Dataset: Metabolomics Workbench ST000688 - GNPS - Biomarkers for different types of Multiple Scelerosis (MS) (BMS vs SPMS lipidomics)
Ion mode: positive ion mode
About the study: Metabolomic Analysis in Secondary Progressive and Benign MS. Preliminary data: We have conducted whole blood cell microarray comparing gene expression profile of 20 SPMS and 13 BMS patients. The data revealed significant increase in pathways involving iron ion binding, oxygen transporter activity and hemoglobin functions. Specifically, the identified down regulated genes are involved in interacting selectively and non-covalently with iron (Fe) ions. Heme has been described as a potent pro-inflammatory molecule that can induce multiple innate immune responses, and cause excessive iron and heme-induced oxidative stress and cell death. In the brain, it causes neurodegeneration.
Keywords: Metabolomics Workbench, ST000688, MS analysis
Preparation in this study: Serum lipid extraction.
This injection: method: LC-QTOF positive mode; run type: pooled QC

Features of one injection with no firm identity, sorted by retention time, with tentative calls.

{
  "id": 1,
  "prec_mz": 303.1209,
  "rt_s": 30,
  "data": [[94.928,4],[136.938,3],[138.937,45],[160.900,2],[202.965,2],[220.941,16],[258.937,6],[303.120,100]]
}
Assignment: The ion is C15H20NaO5+. Another ion of the same compound would help confirm this.

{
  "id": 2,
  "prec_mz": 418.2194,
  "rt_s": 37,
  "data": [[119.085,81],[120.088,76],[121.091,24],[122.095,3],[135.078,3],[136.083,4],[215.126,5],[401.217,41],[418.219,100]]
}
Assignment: Ranked ion formulas (unconfirmed): C18H32N3O8+ (84% of fragment height). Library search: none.

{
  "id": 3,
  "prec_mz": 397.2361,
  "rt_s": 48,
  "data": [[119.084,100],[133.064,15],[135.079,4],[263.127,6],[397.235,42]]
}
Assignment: Ranked ion formulas (unconfirmed): C20H33N2O6+ (84% of fragment height). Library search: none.

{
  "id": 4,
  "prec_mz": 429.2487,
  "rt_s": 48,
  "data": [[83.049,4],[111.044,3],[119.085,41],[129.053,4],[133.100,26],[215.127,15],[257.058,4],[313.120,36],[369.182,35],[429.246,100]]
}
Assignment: Tentative composition C22H37O8+. Another ion of the same compound would help confirm this. Confidence 0.65.
Assigned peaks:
83.049 C5H7O+
111.044 C6H7O2+
119.085 C9H11+
129.053 C6H9O3+
133.100 C10H13+
215.127 C11H19O4+
429.246 C22H37O8+ precursor

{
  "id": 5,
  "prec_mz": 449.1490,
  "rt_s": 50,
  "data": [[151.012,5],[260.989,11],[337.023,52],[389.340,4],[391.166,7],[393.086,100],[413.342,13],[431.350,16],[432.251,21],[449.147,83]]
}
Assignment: Mass differences fit C4H8 to 393.086. Ranked ion formulas (unconfirmed): C21H26N2O7P+ (51% of fragment height). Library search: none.

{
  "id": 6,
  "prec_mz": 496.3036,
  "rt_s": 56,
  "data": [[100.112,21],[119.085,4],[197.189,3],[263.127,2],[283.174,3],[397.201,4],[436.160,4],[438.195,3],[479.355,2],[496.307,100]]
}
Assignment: Fragments with one fitting formula: 100.112 C6H14N+. Ranked ion formulas (unconfirmed): C23H47NO8P+ (59% of fragment height). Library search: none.

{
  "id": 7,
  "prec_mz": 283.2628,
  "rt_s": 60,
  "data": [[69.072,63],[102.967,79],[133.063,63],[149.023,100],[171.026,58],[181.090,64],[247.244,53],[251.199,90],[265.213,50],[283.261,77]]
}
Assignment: Tentative composition C18H35O2+. May be an in-source fragment.

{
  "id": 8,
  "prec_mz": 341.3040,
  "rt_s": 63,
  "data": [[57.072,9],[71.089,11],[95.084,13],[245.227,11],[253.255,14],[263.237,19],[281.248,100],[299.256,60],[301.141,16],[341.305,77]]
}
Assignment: Ion C21H41O3+, likely [M+H]+ of C21H40O3; structure open. Confidence 0.73.
Assigned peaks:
245.227 C18H29+ loss of C3H12O3
263.237 C18H31O+ loss of C3H10O2
281.248 C18H33O2+ loss of C3H8O
299.256 C18H35O3+ loss of C3H6
341.305 C21H41O3+ precursor
